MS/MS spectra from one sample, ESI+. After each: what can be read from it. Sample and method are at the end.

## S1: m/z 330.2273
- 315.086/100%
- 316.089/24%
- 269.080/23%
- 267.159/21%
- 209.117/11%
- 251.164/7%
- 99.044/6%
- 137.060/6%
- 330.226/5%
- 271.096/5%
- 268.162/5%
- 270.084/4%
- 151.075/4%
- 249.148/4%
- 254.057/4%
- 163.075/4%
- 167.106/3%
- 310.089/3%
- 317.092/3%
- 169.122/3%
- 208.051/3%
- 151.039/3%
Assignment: Best ion formula, uncertain: C17H32NO5+. This scan alone may not settle the call. Some main peaks are unassigned, so the spectrum may be mixed. Retention 161 s.

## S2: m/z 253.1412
- 253.141/100% [C12H22NaO4+ precursor]
- 207.099/13% [C10H16NaO3+ (loss of C2H6O)]
- 109.065/9% [C7H9O+ (loss of C5H13NaO3)]
- 235.132/6%
- 99.044/5% [C5H7O2+ (loss of C7H15NaO2)]
- 135.080/4%
- 95.050/3% [C6H7O+ (loss of C6H15NaO3)]
- 209.117/3%
- 107.086/3% [C8H11+ (loss of C4H11NaO4)]
- 175.111/3% [C12H15O+ (loss of H7NaO3)]
- 217.122/3%
- 123.080/3%
- 111.081/3% [C7H11O+ (loss of C5H11NaO3)]
- 95.086/3% [C7H11+ (loss of C5H11NaO4)]
- 119.086/3% [C9H11+ (loss of C3H11NaO4)]
- 149.096/3%
- 177.091/3%
- 81.070/3% [C6H9+ (loss of C6H13NaO4)]
- 125.060/3% [C7H9O2+ (loss of C5H13NaO2)]
- 167.106/3% [C10H15O2+ (loss of C2H7NaO2)]
- 219.137/2%
- 97.065/2% [C6H9O+ (loss of C6H13NaO3)]
- 133.101/2% [C10H13+ (loss of C2H9NaO4)]
- 237.148/2%
- 93.070/2% [C7H9+ (loss of C5H13NaO4)]
- 127.075/2% [C7H11O2+ (loss of C5H11NaO2)]
- 189.127/2%
- 85.065/2% [C5H9O+ (loss of C7H13NaO3)]
Assignment: Best ion formula, uncertain: C12H22NaO4+. This spectrum alone may not be enough to confirm it. Confidence 0.71. Retention 159 s.

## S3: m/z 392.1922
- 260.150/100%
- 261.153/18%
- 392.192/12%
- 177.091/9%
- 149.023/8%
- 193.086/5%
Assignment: Likely magnesium adduct ion: MgC16H33N2O5Cl+. Confidence 0.54. Retention 153 s.

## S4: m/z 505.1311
- 505.131/100% [C22H26NaO12+ precursor]
- 181.049/13% [C9H9O4+]
- 162.029/4% [C7H7NaO3+•]
- 365.084/3% [C15H18NaO9+ (loss of C7H8O3)]
- 133.101/2% [C10H13+]
- 209.157/2%
- 220.038/1%
- 210.157/1%
- 89.060/1% [C4H9O2+]
- 134.104/1%
- 192.146/1%
- 137.096/1% [C9H13O+]
- 182.053/1%
- 191.143/1% [C13H19O+]
- 133.086/1% [C6H13O3+]
- 177.164/1% [C13H21+]
- 95.051/1%
- 221.041/1%
- 107.086/1% [C8H11+]
- 267.156/1%
- 325.097/1%
- 95.086/1% [C7H11+]
- 265.109/1%
- 137.061/1%
Assignment: [M+Na]+ of C22H26O12; a weak lead is 4-Hydroxy-2-methoxyphenol 1-O-(6-O-syringoyl)glucoside, COc1cc(O)ccc1OC1OC(COC(=O)c2cc(OC)c(O)c(OC)c2)C(O)C(O)C1O or something close to it. Class: Tannins. Confidence 0.52. Retention 152 s.
Chance of each structure for C22H26O12 [M+Na]+: 4-Hydroxy-2-methoxyphenol 1-O-(6-O-syringoyl)glucoside, COc1cc(O)ccc1OC1OC(COC(=O)c2cc(OC)c(O)c(OC)c2)C(O)C(O)C1O (0.27) | COc1cc(OC2OC(COC(=O)c3cc(OC)c(O)c(OC)c3)C(O)C(O)C2O)ccc1O (0.13) | other (0.60)

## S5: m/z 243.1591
- 207.101/100%
- 125.096/69%
- 107.086/56% [C8H11+ (loss of C5H12O4)]
- 143.107/53% [C8H15O2+ (loss of C5H8O2)]
- 183.101/45% [C10H15O3+ (loss of C3H8O)]
- 179.106/40% [C11H15O2+ (loss of C2H8O2)]
- 99.044/35% [C5H7O2+ (loss of C8H16O2)]
- 85.065/28% [C5H9O+ (loss of C8H14O3)]
- 101.060/27% [C5H9O2+ (loss of C8H14O2)]
- 161.096/26% [C11H13O+ (loss of C2H10O3)]
- 97.102/22% [C7H13+ (loss of C6H10O4)]
- 123.081/21%
- 208.105/17%
- 147.080/17% [C10H11O+ (loss of C3H12O3)]
- 109.065/17% [C7H9O+ (loss of C6H14O3)]
- 129.055/16% [C6H9O3+ (loss of C7H14O)]
- 81.070/16% [C6H9+ (loss of C7H14O4)]
- 225.112/15%
- 207.136/15%
- 189.091/15%
- 165.091/14% [C10H13O2+ (loss of C3H10O2)]
- 119.086/14% [C9H11+ (loss of C4H12O4)]
- 83.050/12% [C5H7O+ (loss of C8H16O3)]
- 133.101/12% [C10H13+ (loss of C3H10O4)]
- 151.112/11% [C10H15O+ (loss of C3H8O3)]
- 95.050/11% [C6H7O+ (loss of C7H16O3)]
- 137.096/11% [C9H13O+ (loss of C4H10O3)]
- 93.070/11% [C7H9+ (loss of C6H14O4)]
Assignment: Likely formula C13H22O4 ([M+H]+, ion C13H23O4+). Confidence 0.90. Retention 149 s.

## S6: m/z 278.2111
- 278.211/100% [C17H28NO2+ precursor]
- 91.055/45% [C7H7+ (loss of C10H21NO2)]
- 186.149/26% [C10H20NO2+ (loss of C7H8)]
- 92.058/4%
- 187.152/3%
- 227.127/2%
- 234.135/1%
Assignment: Likely formula C17H28NO2 ([M]+, ion C17H28NO2+). Class: Benzene and substituted derivatives. Confidence 0.88. Retention 158 s.
Chance of each structure for C17H28NO2 [M]+: C[N+](C)(CCCCCCCC(=O)O)Cc1ccccc1 (in silico) (0.24) | other (0.76)

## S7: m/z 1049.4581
- 137.060/100% [C8H9O2+]
- 163.075/55% [C10H11O2+]
- 327.158/43% [C20H23O4+]
- 133.065/25% [C9H9O+]
- 295.132/22% [C19H19O3+]
- 328.162/9%
- 151.075/9% [C9H11O2+]
- 138.063/8%
- 203.106/7% [C13H15O2+]
- 345.169/7% [C20H25O5+]
- 131.049/6% [C9H7O+]
- 164.078/5%
- 189.091/5% [C12H13O2+]
- 296.136/5%
- 263.106/4% [C18H15O2+]
- 135.080/4%
- 121.065/4%
- 145.065/3%
Assignment: Best ion formula, uncertain: C52H73O22+. Confidence 0.89. Retention 159 s.
Chance of each structure for C26H36O11 [2M+H]+: Secoisolariciresinol monoglucoside, COc1cc(CC(CO)C(COC2OC(CO)C(O)C(O)C2O)Cc2ccc(O)c(OC)c2)ccc1O (0.30) | COc1cc(CC(CO)C(CO)Cc2ccc(OC3OC(CO)C(O)C(O)C3O)c(OC)c2)ccc1O (0.03) | other (0.67)

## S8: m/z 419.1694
- 330.109/100% [C18H18O6+•]
- 315.086/61% [C17H15O6+ (loss of C5H12O2)]
- 167.070/53% [C9H11O3+]
- 331.113/27%
- 205.086/27% [C12H13O3+]
- 217.086/26% [C13H13O3+]
- 173.060/20% [C11H9O2+]
- 316.089/15%
- 383.148/14% [C22H23O6+ (loss of 2 H2O)]
- 247.096/13% [C14H15O4+ (loss of C8H12O4)]
- 351.122/10% [C21H19O5+ (loss of CH8O3)]
- 343.117/9% [C19H19O6+ (loss of C3H8O2)]
- 107.049/9% [C7H7O+]
- 145.065/7% [C10H9O+]
- 159.080/7% [C11H11O+]
- 187.075/7% [C12H11O2+]
- 168.073/6%
- 291.100/6%
- 269.080/6% [C16H13O4+ (loss of C6H14O4)]
- 323.126/6%
- 401.159/6% [C22H25O7+ (loss of H2O)]
- 190.062/5%
- 352.127/5%
- 369.132/4%
- 206.089/4%
- 384.151/4%
- 218.089/4%
- 339.122/4% [C20H19O5+ (loss of C2H8O3)]
Assignment: Likely syringaresinol, COc1cc(C2OCC3C(c4cc(OC)c(O)c(OC)c4)OCC23)cc(OC)c1O or a close isomer (C22H26O8, [M+H]+). Confidence 0.80. Retention 160 s.
Chance of each structure for C22H26O8 [M+H]+: syringaresinol, COc1cc(C2OCC3C(c4cc(OC)c(O)c(OC)c4)OCC23)cc(OC)c1O (0.44) | other (0.56)

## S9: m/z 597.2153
- 167.070/100% [C9H11O3+]
- 181.049/62% [C9H9O4+]
- 417.154/51% [C22H25O8+ (loss of C6H12O6)]
- 233.080/45% [C13H13O4+]
- 418.157/15%
- 235.096/15% [C13H15O4+]
- 263.091/12% [C14H15O5+]
- 251.091/12% [C13H15O5+]
- 107.049/12% [C7H7O+]
- 168.073/11%
- 221.080/10% [C12H13O4+]
- 187.075/8% [C12H11O2+]
- 234.084/8%
- 399.144/7% [C22H23O7+ (loss of C6H14O7)]
- 387.143/6% [C21H23O7+]
- 182.053/6%
- 205.086/6% [C12H13O3+]
- 267.156/5%
- 201.054/5% [C12H9O3+]
- 219.101/4% [C13H15O3+]
- 161.060/4% [C10H9O2+]
- 367.116/4%
- 281.101/4%
- 245.081/4%
- 203.070/4%
- 219.065/4%
- 85.029/4%
- 173.060/4%
Assignment: [M+H]+ of C28H36O14; a weak lead is COc1cc(C(=O)C2COC(c3cc(OC)c(OC4OC(CO)C(O)C(O)C4O)c(OC)c3)C2CO)cc(OC)c1O or something close to it. Class: Lignan glycosides. Confidence 0.51. Retention 157 s.

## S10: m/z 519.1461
- 519.147/100% [C23H28NaO12+ precursor]
- 181.049/11% [C9H9O4+]
- 365.084/4% [C15H18NaO9+ (loss of C8H10O3)]
- 267.156/3%
- 137.060/2% [C8H9O2+]
- 89.060/2% [C4H9O2+]
- 133.103/2%
- 133.088/2%
- 95.050/2% [C6H7O+]
- 151.041/2%
- 177.056/1% [C10H9O3+]
- 123.046/1%
- 99.046/1%
- 249.116/1%
- 87.045/1%
- 191.146/1%
- 85.030/1%
- 109.066/1%
- 167.072/1%
- 137.098/1%
- 220.038/1%
- 176.047/1%
- 209.156/1%
- 123.082/1%
- 125.097/1%
- 163.077/1%
- 217.158/1%
- 107.087/1%
Assignment: Likely formula C23H28O12 ([M+Na]+, ion C23H28NaO12+). Confidence 0.79. Retention 152 s.

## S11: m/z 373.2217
- 135.117/100% [C10H15+]
- 193.159/73% [C13H21O+ (loss of C6H12O6)]
- 109.101/69% [C8H13+]
- 175.148/56% [C13H19+ (loss of C6H14O7)]
- 211.169/54% [C13H23O2+ (loss of C6H10O5)]
- 119.086/37% [C9H11+]
- 133.101/24% [C10H13+]
- 137.096/17% [C9H13O+]
- 95.086/16% [C7H11+]
- 136.120/13%
- 194.162/12%
- 107.086/11% [C8H11+]
- 121.101/11%
- 212.172/10%
- 123.080/10%
- 151.148/9% [C11H19+]
- 176.151/9%
- 149.132/7% [C11H17+]
- 110.105/7%
- 134.104/6%
- 151.112/6% [C10H15O+]
- 85.029/6% [C4H5O2+]
- 81.070/5% [C6H9+]
- 109.065/5% [C7H9O+]
- 123.117/5% [C9H15+]
- 120.089/5%
- 83.050/5% [C5H7O+]
- 137.060/5% [C8H9O2+]
Assignment: Likely formula C19H32O7 ([M+H]+, ion C19H33O7+). Class: Fatty Acyls. Confidence 0.98. Retention 157 s.
Chance of each structure for C19H32O7 [M+H]+: CC1=CC(=O)CC(C)(C)C1CCC(C)OC1OC(CO)C(O)C(O)C1O (0.12) | other (0.88)

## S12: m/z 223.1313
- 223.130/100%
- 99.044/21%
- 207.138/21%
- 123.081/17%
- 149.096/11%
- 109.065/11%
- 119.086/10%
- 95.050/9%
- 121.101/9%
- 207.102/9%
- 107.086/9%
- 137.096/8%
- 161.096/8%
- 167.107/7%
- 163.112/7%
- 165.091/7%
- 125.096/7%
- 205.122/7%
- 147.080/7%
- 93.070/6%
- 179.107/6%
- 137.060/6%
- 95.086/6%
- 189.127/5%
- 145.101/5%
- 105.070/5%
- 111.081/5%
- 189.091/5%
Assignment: Mass differences fit H2O to 205.122. Low-mass fragments fit 163.112 C11H15O+, 145.101 C11H13+, 137.096 C9H13O+, 119.086 C9H11+, 111.081 C7H11O+, 109.065 C7H9O+, 107.086 C8H11+, 105.070 C8H9+, 99.044 C5H7O2+, 95.086 C7H11+. No confident formula. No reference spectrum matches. Retention 155 s.

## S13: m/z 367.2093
- 367.210/100% [C18H32NaO6+ precursor]
- 349.205/7%
- 99.044/5% [C5H7O2+]
- 351.220/5%
- 309.166/4%
- 109.065/3% [C7H9O+]
- 95.050/3% [C6H7O+]
- 107.086/3% [C8H11+]
- 123.081/2%
- 111.081/2% [C7H11O+]
- 165.091/2% [C10H13O2+]
- 125.096/2%
- 149.096/2%
- 127.075/2% [C7H11O2+]
- 93.070/2% [C7H9+]
- 135.080/2%
- 349.165/2%
- 183.102/2% [C10H15O3+ (loss of C8H17NaO3)]
- 95.086/2% [C7H11+]
- 101.060/2% [C5H9O2+]
- 137.096/2% [C9H13O+]
- 153.091/2% [C9H13O2+]
- 85.065/2% [C5H9O+]
- 167.107/2% [C10H15O2+]
- 139.075/2% [C8H11O2+]
- 350.208/2%
- 251.129/2%
- 331.195/2%
Assignment: Best ion formula, uncertain: C18H32NaO6+. Confidence 0.77. Retention 156 s.

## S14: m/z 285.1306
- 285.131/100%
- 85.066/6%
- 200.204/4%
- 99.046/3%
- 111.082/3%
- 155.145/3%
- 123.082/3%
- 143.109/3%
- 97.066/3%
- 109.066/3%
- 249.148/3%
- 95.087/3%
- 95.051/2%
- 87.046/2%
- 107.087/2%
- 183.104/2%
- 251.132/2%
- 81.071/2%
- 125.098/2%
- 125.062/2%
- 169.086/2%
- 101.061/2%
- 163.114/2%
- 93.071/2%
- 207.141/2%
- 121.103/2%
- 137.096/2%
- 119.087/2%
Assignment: Best ion formula, uncertain: C12H22NaO6+. This scan alone may not settle the call. Retention 160 s.

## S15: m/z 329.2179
- 329.218/100% [C15H29N4O4+ precursor]
- 151.075/43% [C9H11O2+ (loss of C6H18N4O2)]
- 155.106/40% [C9H15O2+ (loss of C6H14N4O2)]
- 175.119/34% [C6H15N4O2+ (loss of C9H14O2)]
- 137.060/23% [C8H9O2+ (loss of C7H20N4O2)]
- 158.092/19% [C6H12N3O2+ (loss of C9H17NO2)]
- 287.127/18%
- 255.101/16%
- 227.106/15%
- 189.091/15% [C12H13O2+ (loss of C3H16N4O2)]
- 95.086/10% [C7H11+]
- 285.111/10%
- 163.075/10% [C10H11O2+ (loss of C5H18N4O2)]
- 116.071/9% [C5H10NO2+]
- 253.122/8%
- 137.096/8% [C9H13O+ (loss of C6H16N4O3)]
- 209.117/8% [C12H17O3+ (loss of C3H12N4O)]
- 112.087/8% [C5H10N3+]
- 149.060/7% [C9H9O2+ (loss of C6H20N4O2)]
- 253.086/6%
- 195.080/6%
- 237.091/6%
- 109.101/6% [C8H13+]
- 119.086/6% [C9H11+]
- 226.180/6% [C13H24NO2+ (loss of C2H5N3O2)]
- 157.065/5% [C11H9O+ (loss of C4H20N4O3)]
- 313.142/5%
- 223.075/5%
Assignment: Likely formula C15H28N4O4 ([M+H]+, ion C15H29N4O4+). Class: Carboxylic acids and derivatives. This scan alone may not settle the call. Confidence 0.92. Retention 150 s.

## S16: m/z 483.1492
- 181.049/100% [C9H9O4+]
- 182.053/12%
- 151.039/12% [C8H7O3+]
- 231.065/10% [C13H11O4+]
- 153.127/9% [C10H17O+]
- 137.060/5% [C8H9O2+]
- 199.060/3%
- 203.070/3%
- 325.091/3%
- 140.047/3%
Assignment: [M+H]+ of C22H26O12; a weak lead is 4-Hydroxy-2-methoxyphenol 1-O-(6-O-syringoyl)glucoside, COc1cc(O)ccc1OC1OC(COC(=O)c2cc(OC)c(O)c(OC)c2)C(O)C(O)C1O or something close to it. Class: Tannins. Confidence 0.51. Retention 152 s.
Chance of each structure for C22H26O12 [M+H]+: COc1cc(OC2OC(COC(=O)c3cc(OC)c(O)c(OC)c3)C(O)C(O)C2O)ccc1O (0.13) | 4-Hydroxy-2-methoxyphenol 1-O-(6-O-syringoyl)glucoside, COc1cc(O)ccc1OC1OC(COC(=O)c2cc(OC)c(O)c(OC)c2)C(O)C(O)C1O (0.07) | other (0.80)

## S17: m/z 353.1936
- 353.193/100% [C17H30NaO6+ precursor]
- 99.044/8% [C5H7O2+]
- 109.065/8% [C7H9O+]
- 123.081/7%
- 125.096/6%
- 335.189/6%
- 95.050/6% [C6H7O+]
- 107.086/6% [C8H11+]
- 95.086/5% [C7H11+]
- 149.096/5%
- 135.080/5%
- 133.103/5%
- 97.065/4% [C6H9O+]
- 137.096/4% [C9H13O+]
- 153.091/4% [C9H13O2+]
- 93.070/4% [C7H9+]
- 165.091/4% [C10H13O2+ (loss of C7H17NaO4)]
- 125.060/4% [C7H9O2+]
- 121.101/4%
- 111.082/4%
- 123.044/4% [C7H7O2+]
- 127.075/4% [C7H11O2+]
- 295.157/4%
- 337.168/4%
- 85.065/3% [C5H9O+]
- 163.112/3% [C11H15O+ (loss of C6H15NaO5)]
- 119.086/3% [C9H11+]
- 81.070/3% [C6H9+]
Assignment: Best ion formula, uncertain: C17H30NaO6+. This ion alone may not settle the call. Confidence 0.75. Retention 156 s.

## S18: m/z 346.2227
- 265.143/100% [C15H21O4+ (loss of C2H11NO2)]
- 209.117/76%
- 99.044/52% [C5H7O2+]
- 300.191/47%
- 109.065/41% [C7H9O+]
- 183.102/40% [C10H15O3+ (loss of C7H17NO3)]
- 283.154/37% [C15H23O5+ (loss of C2H9NO)]
- 125.060/34% [C7H9O2+]
- 125.096/34%
- 142.123/33% [C8H16NO+]
- 295.195/29%
- 107.087/29%
- 95.050/29% [C6H7O+]
- 181.086/29% [C10H13O3+ (loss of C7H19NO3)]
- 93.070/28% [C7H9+]
- 155.107/28% [C9H15O2+ (loss of C8H17NO4)]
- 123.080/27%
- 153.091/27% [C9H13O2+ (loss of C8H19NO4)]
- 293.179/27%
- 151.112/26% [C10H15O+ (loss of C7H17NO5)]
- 185.081/26% [C9H13O4+ (loss of C8H19NO2)]
- 200.106/26%
- 167.070/26% [C9H11O3+ (loss of C8H21NO3)]
- 121.101/25%
- 101.060/24% [C5H9O2+]
- 165.091/23% [C10H13O2+ (loss of C7H19NO4)]
- 127.076/23% [C7H11O2+]
- 247.132/23% [C15H19O3+ (loss of C2H13NO3)]
Assignment: Best ion formula, uncertain: C17H32NO6+. This scan alone may not settle the call. Confidence 0.56. Retention 148 s.

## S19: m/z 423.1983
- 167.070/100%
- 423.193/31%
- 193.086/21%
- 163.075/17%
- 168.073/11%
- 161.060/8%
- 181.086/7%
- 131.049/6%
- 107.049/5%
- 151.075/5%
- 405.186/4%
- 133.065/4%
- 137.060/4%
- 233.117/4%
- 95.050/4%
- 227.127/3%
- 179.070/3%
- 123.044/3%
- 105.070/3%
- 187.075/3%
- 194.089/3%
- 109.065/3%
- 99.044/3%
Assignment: Ranked ion formulas (unconfirmed): C17H31N2O10+ (100% of fragment height). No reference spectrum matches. Retention 160 s.

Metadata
Listed for the study as a whole: Homo sapiens, environmental samples
Mass spectrometer: Orbitrap (Q-Exactive)
Study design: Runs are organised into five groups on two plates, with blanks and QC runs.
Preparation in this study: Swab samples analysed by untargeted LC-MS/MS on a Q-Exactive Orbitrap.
This injection: material: swab
Accession: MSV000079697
